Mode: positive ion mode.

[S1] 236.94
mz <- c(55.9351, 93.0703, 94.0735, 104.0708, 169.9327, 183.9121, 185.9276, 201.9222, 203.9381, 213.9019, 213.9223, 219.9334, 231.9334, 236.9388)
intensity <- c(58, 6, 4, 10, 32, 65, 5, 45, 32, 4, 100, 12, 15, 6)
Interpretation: Reads as inorganic or metal-containing ion. Elutes at 237 s.

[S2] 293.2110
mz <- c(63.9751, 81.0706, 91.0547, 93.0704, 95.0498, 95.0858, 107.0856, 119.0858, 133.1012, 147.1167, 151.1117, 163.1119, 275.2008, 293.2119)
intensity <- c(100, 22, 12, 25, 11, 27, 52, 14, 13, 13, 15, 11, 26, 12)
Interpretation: By mass alone: 163.1119 C11H15O+, 151.1117 C10H15O+, 147.1167 C11H15+, 119.0858 C9H11+, 107.0856 C8H11+, 95.0858 C7H11+, 93.0704 C7H9+, 91.0547 C7H7+. Elutes at 238 s.

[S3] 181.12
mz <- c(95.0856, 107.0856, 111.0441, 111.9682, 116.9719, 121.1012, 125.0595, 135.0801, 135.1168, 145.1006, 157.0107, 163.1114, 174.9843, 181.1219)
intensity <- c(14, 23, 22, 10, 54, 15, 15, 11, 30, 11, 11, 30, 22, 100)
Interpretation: By mass alone: 135.0801 C9H11O+, 107.0856 C8H11+. Elutes at 239 s.

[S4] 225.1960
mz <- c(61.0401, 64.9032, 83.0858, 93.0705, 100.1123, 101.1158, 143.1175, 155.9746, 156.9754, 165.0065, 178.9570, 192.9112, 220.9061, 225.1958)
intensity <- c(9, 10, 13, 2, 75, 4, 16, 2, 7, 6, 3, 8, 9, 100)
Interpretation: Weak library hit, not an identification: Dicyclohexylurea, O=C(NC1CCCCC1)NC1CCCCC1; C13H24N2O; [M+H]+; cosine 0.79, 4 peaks. By mass alone: 143.1175 C7H15N2O+, 100.1123 C6H14N+, 83.0858 C6H11+. Elutes at 243 s.

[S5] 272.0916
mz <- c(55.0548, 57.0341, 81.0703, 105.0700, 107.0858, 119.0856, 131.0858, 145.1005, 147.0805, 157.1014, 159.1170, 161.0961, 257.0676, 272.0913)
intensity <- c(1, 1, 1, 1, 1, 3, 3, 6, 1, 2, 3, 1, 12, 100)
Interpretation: By mass alone: 157.1014 C12H13+, 131.0858 C10H11+, 119.0856 C9H11+, 107.0858 C8H11+, 105.0700 C8H9+, 81.0703 C6H9+, 57.0341 C3H5O+, 55.0548 C4H7+. Elutes at 243 s.

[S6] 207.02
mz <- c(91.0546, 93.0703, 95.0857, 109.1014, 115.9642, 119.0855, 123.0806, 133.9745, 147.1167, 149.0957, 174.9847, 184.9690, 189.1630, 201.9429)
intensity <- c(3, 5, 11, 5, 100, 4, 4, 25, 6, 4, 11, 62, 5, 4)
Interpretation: Reads as inorganic or metal-containing ion. Elutes at 248 s.

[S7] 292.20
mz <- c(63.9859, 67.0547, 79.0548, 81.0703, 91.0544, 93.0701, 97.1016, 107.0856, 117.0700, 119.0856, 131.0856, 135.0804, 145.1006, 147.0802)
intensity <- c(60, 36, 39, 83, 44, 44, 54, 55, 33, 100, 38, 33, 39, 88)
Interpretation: Ion formula probably C18H27O3+. The selected precursor is its M+1 isotope peak. Elutes at 250 s.

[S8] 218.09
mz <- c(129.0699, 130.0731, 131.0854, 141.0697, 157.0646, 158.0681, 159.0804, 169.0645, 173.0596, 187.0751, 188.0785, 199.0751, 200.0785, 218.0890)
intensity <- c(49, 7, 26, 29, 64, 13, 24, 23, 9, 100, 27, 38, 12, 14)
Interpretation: Ion formula probably C13H13O3+. The selected precursor is its M+1 isotope peak. Elutes at 251 s.

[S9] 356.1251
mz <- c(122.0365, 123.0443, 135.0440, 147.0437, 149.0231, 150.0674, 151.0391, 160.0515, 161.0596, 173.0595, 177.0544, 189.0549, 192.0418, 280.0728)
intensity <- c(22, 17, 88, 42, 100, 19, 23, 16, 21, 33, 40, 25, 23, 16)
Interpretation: Likely calcium adduct ion: CaC14H24N2O6+. Elutes at 251 s.

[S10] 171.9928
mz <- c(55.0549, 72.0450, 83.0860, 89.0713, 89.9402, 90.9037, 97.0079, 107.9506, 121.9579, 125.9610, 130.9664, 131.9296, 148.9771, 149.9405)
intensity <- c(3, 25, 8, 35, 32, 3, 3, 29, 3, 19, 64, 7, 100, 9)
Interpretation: Reads as inorganic or metal-containing ion. Elutes at 252 s.

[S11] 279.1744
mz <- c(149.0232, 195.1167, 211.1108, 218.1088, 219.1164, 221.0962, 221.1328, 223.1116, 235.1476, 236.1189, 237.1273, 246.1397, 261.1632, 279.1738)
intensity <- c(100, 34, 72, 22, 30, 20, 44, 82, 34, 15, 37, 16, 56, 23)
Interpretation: No confident match or formula. Elutes at 252 s.

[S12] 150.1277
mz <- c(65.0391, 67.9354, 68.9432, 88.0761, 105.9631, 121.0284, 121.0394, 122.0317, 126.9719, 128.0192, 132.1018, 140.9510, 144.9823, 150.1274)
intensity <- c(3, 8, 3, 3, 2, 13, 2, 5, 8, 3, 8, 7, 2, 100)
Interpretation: By mass alone: 65.0391 C5H5+. Elutes at 253 s.

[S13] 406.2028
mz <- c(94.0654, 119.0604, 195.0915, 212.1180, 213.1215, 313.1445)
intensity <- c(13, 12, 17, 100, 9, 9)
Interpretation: By mass alone: 119.0604 C7H7N2+, 94.0654 C6H8N+. Elutes at 253 s.

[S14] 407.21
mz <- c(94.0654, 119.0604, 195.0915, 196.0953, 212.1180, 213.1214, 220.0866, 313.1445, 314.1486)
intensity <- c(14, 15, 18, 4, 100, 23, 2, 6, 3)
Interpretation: By mass alone: 119.0604 C7H7N2+, 94.0654 C6H8N+. Elutes at 254 s.

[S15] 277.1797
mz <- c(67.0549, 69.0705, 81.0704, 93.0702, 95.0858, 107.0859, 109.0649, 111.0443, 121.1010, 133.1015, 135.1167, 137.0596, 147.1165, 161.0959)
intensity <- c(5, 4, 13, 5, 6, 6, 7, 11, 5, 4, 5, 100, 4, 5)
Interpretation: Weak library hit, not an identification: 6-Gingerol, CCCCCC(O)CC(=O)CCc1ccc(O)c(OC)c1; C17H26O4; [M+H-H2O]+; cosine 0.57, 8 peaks. By mass alone: 111.0443 C6H7O2+, 109.0649 C7H9O+, 107.0859 C8H11+, 95.0858 C7H11+, 93.0702 C7H9+, 81.0704 C6H9+. Elutes at 254 s.

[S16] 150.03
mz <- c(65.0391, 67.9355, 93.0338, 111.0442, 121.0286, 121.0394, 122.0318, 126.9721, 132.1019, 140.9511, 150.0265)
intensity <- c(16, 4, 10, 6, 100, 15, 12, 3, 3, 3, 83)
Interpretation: By mass alone: 111.0442 C6H7O2+, 93.0338 C6H5O+. Elutes at 254 s.

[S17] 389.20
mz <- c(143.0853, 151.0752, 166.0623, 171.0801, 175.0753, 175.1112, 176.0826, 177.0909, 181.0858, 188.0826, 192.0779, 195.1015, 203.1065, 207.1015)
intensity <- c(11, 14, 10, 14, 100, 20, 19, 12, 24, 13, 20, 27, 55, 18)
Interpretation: By mass alone: 143.0853 C11H11+. Elutes at 255 s.

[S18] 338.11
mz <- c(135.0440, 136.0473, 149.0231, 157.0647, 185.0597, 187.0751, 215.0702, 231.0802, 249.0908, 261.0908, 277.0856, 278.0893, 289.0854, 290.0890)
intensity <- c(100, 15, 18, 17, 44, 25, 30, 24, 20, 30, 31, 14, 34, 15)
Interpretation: [M+H-H2O]+ of C20H18O6, probably Sesamin, c1cc2c(cc1C1OCC3C(c4ccc5c(c4)OCO5)OCC13)OCO2. The selected precursor is its M+1 isotope peak. Elutes at 255 s.

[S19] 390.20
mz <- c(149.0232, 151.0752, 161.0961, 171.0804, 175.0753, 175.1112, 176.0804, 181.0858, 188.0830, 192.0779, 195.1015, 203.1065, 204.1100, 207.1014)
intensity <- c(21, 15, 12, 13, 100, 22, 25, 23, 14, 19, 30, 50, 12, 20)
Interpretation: Unassigned. Elutes at 256 s.

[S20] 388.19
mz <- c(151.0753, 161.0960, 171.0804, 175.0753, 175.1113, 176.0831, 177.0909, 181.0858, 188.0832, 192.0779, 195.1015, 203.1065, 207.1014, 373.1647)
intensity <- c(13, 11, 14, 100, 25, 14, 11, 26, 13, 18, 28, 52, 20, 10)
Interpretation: No confident match or formula. Elutes at 256 s.

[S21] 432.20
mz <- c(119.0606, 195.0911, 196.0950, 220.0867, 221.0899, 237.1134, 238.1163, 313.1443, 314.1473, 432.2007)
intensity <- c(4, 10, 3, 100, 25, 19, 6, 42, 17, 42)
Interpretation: Tentatively 2-N,2-N,4-N,6-N-tetraphenyl-1,3,5-triazine-2,4,6-triamine, c1ccc(Nc2nc(Nc3ccccc3)nc(N(c3ccccc3)c3ccccc3)n2)cc1 (C27H22N6, [M+H]+). The selected precursor is its M+1 isotope peak. Elutes at 257 s.

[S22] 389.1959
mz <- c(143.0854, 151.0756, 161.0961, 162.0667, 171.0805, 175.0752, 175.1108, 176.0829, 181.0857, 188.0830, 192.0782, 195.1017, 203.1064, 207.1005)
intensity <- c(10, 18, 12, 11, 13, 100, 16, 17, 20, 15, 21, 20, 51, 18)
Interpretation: By mass alone: 151.0756 C9H11O2+, 143.0854 C11H11+. Elutes at 258 s.

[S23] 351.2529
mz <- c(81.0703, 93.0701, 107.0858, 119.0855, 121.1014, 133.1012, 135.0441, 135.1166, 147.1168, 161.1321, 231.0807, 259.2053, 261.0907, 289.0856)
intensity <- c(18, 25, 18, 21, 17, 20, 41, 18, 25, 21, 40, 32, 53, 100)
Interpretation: By mass alone: 161.1321 C12H17+, 147.1168 C11H15+, 119.0855 C9H11+, 107.0858 C8H11+, 93.0701 C7H9+, 81.0703 C6H9+. Elutes at 260 s.

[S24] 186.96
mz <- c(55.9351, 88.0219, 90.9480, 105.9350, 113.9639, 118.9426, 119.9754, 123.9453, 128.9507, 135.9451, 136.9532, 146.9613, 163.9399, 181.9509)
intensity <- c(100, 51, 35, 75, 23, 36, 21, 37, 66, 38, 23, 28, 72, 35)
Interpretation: Reads as inorganic or metal-containing ion. Elutes at 261 s.

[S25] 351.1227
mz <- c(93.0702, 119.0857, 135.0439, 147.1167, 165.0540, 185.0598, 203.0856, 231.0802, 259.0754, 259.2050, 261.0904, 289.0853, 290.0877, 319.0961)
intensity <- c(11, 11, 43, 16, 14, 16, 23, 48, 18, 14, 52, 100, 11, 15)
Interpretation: By mass alone: 147.1167 C11H15+, 119.0857 C9H11+, 93.0702 C7H9+. Elutes at 261 s.

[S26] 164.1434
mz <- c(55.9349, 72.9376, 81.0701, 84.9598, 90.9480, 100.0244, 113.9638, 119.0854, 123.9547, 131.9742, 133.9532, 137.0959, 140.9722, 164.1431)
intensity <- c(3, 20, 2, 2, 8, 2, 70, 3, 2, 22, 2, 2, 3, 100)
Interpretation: Reads as inorganic or metal-containing ion. Elutes at 261 s.

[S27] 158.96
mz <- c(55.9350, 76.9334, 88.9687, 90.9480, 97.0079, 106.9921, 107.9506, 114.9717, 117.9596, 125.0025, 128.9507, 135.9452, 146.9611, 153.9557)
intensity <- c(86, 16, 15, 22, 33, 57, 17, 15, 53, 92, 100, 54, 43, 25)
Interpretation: Reads as inorganic or metal-containing ion. Elutes at 262 s.

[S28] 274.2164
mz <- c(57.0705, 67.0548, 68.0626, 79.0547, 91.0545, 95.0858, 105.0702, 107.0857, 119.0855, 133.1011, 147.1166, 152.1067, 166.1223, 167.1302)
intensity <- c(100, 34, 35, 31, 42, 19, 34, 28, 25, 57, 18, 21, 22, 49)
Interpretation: By mass alone: 152.1067 C9H14NO+, 147.1166 C11H15+, 119.0855 C9H11+, 107.0857 C8H11+, 105.0702 C8H9+, 95.0858 C7H11+, 91.0545 C7H7+, 79.0547 C6H7+, 67.0548 C5H7+. Commonly read as 91.0545 (benzyl or tropylium), though other structures fit. Elutes at 264 s.

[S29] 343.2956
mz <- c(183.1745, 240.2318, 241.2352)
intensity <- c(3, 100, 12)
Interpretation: Unassigned. Elutes at 264 s.

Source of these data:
Organism: Euphorbiaceae
Instrument: Q-Exactive Plus
Preparation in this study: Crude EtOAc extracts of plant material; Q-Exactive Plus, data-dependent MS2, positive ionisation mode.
Material: plant crude extract
Setting: New Caledonia
Method: Q-Exactive Plus, ddMS2, positive mode
Extract: ethyl acetate
Project: New Caledonian Euphorbiaceae part1
Repository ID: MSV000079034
